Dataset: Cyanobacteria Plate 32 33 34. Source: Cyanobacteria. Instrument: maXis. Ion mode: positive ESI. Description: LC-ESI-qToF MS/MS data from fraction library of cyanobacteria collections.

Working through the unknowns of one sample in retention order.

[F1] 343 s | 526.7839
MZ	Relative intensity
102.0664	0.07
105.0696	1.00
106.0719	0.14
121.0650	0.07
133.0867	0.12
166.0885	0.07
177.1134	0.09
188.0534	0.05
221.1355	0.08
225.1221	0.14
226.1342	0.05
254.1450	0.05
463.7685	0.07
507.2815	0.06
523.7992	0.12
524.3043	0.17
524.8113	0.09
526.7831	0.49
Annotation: Small ions: 133.0867 C6H13O3+, 105.0696 C8H9+.

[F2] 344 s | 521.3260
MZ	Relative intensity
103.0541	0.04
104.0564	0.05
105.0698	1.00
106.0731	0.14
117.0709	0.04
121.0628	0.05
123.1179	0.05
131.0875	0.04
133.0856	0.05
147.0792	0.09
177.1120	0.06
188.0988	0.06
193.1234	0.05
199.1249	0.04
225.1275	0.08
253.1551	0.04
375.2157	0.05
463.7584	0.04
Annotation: Small ions: 123.1179 C9H15+, 105.0698 C8H9+.

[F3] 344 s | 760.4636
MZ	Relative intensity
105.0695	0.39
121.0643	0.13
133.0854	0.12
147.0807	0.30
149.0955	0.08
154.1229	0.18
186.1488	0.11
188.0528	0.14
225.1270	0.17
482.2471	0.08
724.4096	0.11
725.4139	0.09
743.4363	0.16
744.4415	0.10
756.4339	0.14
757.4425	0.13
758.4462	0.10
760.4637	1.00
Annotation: Neutral losses: NH3 to 743.4363. Small ions: 154.1229 C9H16NO+, 105.0695 C8H9+.

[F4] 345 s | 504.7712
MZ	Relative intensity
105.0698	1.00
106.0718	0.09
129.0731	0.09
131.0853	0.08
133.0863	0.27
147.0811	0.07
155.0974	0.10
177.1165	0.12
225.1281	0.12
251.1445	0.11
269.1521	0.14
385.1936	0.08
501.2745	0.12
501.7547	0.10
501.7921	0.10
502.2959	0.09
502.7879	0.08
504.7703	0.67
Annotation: Small ions: 133.0863 C6H13O3+, 131.0853 C10H11+, 105.0698 C8H9+.

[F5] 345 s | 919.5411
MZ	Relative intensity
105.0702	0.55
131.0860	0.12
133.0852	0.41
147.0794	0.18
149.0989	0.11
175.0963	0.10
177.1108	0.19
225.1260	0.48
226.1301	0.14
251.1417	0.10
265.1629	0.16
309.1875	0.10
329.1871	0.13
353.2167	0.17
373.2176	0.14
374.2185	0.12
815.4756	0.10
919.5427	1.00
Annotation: Small ions: 131.0860 C10H11+, 105.0702 C8H9+.

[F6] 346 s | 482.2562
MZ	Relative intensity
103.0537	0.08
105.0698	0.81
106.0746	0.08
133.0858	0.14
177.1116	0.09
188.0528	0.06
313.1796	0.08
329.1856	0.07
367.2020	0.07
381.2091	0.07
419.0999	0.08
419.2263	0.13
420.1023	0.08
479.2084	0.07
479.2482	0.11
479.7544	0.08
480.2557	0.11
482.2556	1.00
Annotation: Small ions: 105.0698 C8H9+, 103.0537 C8H7+.

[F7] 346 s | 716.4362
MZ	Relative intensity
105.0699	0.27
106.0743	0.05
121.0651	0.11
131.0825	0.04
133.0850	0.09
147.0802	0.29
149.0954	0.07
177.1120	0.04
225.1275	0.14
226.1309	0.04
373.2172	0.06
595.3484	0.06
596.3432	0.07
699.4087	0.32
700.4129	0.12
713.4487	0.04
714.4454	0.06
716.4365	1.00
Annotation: Neutral losses: NH3 to 699.4087. Small ions: 121.0651 C8H9O+, 105.0699 C8H9+. Tentative formulas, best first: C35H62N3O12+ (89% of fragment height).

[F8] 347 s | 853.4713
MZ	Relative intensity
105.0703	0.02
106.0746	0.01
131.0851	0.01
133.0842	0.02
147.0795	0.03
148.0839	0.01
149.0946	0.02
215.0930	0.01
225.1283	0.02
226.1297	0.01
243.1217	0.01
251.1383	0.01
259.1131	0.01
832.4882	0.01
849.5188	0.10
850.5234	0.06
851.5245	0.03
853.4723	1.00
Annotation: Small ions: 131.0851 C10H11+, 105.0703 C8H9+.

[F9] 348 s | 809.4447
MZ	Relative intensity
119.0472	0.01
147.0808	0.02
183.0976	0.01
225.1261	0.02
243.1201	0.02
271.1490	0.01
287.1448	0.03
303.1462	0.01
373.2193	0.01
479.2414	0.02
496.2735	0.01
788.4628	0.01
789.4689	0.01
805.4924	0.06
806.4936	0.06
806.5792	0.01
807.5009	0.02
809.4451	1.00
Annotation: Best ion formula, uncertain: C44H66NaO12+. Another ion of the same compound would help confirm this.

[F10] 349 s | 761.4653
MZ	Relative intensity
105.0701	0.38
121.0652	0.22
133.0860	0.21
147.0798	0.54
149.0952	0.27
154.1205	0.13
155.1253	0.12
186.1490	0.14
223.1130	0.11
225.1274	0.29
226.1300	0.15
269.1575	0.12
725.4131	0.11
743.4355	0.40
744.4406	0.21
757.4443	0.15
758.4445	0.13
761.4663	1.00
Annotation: Neutral losses: NH3 to 744.4406. Small ions: 121.0652 C8H9O+, 105.0701 C8H9+.

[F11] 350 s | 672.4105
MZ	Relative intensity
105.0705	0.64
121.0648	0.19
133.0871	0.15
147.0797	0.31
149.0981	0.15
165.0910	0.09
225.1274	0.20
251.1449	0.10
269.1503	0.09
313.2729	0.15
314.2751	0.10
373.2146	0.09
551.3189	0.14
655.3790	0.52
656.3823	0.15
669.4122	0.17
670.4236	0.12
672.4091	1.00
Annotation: Small ions: 105.0705 C8H9+.

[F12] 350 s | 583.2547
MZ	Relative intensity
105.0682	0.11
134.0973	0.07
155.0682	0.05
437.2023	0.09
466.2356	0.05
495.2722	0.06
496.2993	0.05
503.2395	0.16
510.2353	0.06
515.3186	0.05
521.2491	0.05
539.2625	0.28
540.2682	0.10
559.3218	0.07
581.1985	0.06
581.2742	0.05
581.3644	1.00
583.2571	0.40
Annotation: Neutral losses: CO2 to 539.2625. Small ions: 134.0973 C9H12N+.

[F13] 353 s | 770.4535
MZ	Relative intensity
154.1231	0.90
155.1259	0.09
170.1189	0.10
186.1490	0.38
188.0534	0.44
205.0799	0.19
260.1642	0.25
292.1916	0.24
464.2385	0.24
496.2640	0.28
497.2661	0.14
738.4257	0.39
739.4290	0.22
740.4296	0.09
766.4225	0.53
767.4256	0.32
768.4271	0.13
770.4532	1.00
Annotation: Best ion formula, uncertain: C41H64N5O7S+. Confidence 0.64.
Peaks:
770.4532 C41H64N5O7S+ precursor
739.4290 C40H61N5O6S+•
738.4257 C40H60N5O6S+ loss of CH4O
496.2640 C28H38N3O3S+
292.1916 C17H26NO3+
260.1642 C16H22NO2+
205.0799 C11H13N2S+
188.0534 C11H10NS+
186.1490 C10H20NO2+
154.1231 C9H16NO+

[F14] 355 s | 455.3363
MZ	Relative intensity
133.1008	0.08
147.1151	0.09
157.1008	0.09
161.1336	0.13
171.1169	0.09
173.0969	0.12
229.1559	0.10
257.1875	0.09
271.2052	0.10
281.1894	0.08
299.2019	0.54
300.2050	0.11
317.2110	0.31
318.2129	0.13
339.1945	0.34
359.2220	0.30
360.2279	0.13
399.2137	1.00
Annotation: Small ions: 171.1169 C13H15+, 157.1008 C12H13+, 133.1008 C10H13+.

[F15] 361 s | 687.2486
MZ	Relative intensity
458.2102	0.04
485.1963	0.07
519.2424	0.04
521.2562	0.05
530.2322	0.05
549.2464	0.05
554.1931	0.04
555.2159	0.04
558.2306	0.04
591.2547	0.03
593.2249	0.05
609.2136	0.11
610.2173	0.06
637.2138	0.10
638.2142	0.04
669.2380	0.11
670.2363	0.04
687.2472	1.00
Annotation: Neutral losses: H2O to 669.2380.

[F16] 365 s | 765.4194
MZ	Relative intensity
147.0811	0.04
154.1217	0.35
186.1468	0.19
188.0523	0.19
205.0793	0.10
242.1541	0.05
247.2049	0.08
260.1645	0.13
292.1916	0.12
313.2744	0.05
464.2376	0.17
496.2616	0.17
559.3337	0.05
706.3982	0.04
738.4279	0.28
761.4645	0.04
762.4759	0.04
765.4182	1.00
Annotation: No annotation.

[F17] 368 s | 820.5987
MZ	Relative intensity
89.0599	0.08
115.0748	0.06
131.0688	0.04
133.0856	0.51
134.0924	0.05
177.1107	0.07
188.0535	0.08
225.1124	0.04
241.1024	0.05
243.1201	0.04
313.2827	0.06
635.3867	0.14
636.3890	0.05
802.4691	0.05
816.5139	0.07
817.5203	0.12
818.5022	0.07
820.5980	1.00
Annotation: Best ion formula, uncertain: C40H86NO15+. The call may need more than this one scan. Confidence 0.58.
Peaks:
820.5980 C40H86NO15+ precursor
635.3867 C28H59O15+
241.1024 C19H13+
225.1124 C12H17O4+
133.0856 C6H13O3+
115.0748 C6H11O2+
89.0599 C4H9O2+
Structure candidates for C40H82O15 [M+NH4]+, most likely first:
CCCCCCCCCCCCOCCOCCOCCOCCOCCOCCOCCOCCOCCOCCOCCOCCOCCOCCO (0.30)
not listed (0.70)

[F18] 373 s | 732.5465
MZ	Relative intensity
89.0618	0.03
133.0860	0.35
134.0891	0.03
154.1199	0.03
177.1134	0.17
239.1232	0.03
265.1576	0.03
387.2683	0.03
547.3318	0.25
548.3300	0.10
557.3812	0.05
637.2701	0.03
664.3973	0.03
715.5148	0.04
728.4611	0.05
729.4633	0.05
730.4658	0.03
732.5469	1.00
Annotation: Best ion formula, uncertain: C36H78NO13+. This scan alone may not settle the call. Confidence 0.72.
Peaks:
732.5469 C36H78NO13+ precursor
715.5148 C36H75O13+ loss of NH3
548.3300 C23H50NO13+
547.3318 C24H51O13+
387.2683 C28H35O+
265.1576 C19H21O+
133.0860 C6H13O3+

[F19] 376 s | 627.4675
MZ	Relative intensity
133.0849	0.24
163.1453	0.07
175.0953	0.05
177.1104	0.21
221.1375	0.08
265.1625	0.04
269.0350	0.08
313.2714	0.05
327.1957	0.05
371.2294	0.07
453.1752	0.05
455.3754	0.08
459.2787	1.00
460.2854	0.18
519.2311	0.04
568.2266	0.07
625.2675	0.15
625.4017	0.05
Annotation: Ion C32H67O11+, likely [M+H]+ of C32H66O11; structure open. Likely class: Organooxygen compounds. Confidence 0.83.
Peaks:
459.2787 C20H43O11+
371.2294 C16H35O9+
327.1957 C21H27O3+
313.2714 C19H37O3+
221.1375 C10H21O5+
175.0953 C8H15O4+
133.0849 C6H13O3+
Structure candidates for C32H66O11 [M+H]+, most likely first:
CCCCCCCCCCCCOCCOCCOCCOCCOCCOCCOCCOCCOCCOCCO (0.30)
not listed (0.70)

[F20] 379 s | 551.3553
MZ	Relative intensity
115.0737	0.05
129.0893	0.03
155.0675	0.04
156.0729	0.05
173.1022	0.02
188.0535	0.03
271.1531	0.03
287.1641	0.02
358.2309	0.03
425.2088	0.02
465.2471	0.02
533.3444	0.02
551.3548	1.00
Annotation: Best ion formula, uncertain: C29H52NaO8+. Another ion of the same compound would help confirm this.

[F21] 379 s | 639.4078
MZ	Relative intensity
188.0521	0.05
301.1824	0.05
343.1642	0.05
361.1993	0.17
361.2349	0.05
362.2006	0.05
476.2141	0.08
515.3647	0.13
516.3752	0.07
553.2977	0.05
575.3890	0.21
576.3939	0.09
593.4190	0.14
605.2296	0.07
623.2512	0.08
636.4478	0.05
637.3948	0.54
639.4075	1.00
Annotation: Best ion formula, uncertain: C33H60NaO10+. Another ion of the same compound would help confirm this.

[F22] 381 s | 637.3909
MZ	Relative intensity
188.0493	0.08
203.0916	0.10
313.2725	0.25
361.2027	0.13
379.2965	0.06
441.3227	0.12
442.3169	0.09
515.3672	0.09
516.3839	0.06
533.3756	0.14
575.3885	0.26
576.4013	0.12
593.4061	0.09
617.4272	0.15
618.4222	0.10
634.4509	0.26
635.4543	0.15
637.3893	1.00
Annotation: The ion is C33H58NaO10+. This scan alone may not settle the call.

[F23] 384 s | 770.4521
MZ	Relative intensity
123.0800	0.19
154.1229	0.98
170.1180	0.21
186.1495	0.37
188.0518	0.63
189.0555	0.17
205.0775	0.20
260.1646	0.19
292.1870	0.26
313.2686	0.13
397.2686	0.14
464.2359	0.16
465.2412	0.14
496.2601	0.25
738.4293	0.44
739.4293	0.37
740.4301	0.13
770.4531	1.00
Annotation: Best ion formula, uncertain: C41H64N5O7S+. Confidence 0.64.
Peaks:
770.4531 C41H64N5O7S+ precursor
739.4293 C40H61N5O6S+•
738.4293 C40H60N5O6S+ loss of CH4O
313.2686 C18H37N2S+
292.1870 C12H26N3O5+
260.1646 C16H22NO2+
186.1495 C10H20NO2+
170.1180 C9H16NO2+
154.1229 C9H16NO+
123.0800 C8H11O+

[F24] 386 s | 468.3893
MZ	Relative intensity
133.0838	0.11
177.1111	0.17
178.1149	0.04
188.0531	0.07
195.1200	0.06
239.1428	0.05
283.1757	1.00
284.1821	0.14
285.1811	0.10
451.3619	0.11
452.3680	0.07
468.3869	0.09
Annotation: Ion C24H54NO7+, likely [M+NH4]+ of C24H50O7; structure open. Likely class: Organooxygen compounds. This scan alone may not settle the call. Confidence 0.90.
Peaks:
468.3869 C24H54NO7+ precursor
451.3619 C24H51O7+ loss of NH3
283.1757 C12H27O7+
Structure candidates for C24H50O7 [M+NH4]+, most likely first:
Hexaethylene glycol monododecyl ether, CCCCCCCCCCCCOCCOCCOCCOCCOCCOCCO (0.28)
CCCCCCCCCCC(C)OCCOCCOCCOCCOCCOCCO (in silico) (0.06)
not listed (0.66)

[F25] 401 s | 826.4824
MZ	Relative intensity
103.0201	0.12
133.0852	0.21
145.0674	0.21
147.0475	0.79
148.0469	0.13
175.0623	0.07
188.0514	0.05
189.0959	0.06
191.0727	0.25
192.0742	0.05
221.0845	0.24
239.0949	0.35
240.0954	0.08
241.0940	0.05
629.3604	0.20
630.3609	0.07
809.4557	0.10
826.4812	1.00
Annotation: Neutral losses: NH3 to 809.4557.
